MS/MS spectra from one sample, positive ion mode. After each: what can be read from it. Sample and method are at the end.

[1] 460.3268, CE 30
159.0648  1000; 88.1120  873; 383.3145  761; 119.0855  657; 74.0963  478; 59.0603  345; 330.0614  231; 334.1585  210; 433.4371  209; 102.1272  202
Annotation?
Low-mass fragments fit 159.0648 C7H11O4+, 119.0855 C9H11+, 102.1272 C6H16N+, 88.1120 C5H14N+, 74.0963 C4H12N+, 59.0603 C2H7N2+. No confident formula. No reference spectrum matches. The spectrum may be mixed. Retention time: 1158 s.

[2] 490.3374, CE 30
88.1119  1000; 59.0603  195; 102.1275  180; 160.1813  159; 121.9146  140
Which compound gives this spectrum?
Low-mass fragments fit 102.1275 C6H16N+, 88.1119 C5H14N+, 59.0603 C2H7N2+. No confident formula. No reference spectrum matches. The spectrum may be mixed. Retention time: 1158 s.

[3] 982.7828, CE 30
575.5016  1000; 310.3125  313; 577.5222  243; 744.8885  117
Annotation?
Tentative composition C57H109NO9P+. Likely class: Glycerophospholipids. Retention time: 1158 s.
Assigned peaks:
- 575.5016 = C37H67O4+

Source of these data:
Source: Caenorhabditis elegans
Mass spectrometer: Thermo Orbitrap ID-X Tribrid
Genotype: osm-8(dr170) mutant
Time: day 1 adult
Material: whole worms (day 1 adults)
Medium: NGM plates with OP50, 51 mM NaCl
Method: positive mode lipidomics, C18
This injection: sample source: C.Elegans tissue
Title: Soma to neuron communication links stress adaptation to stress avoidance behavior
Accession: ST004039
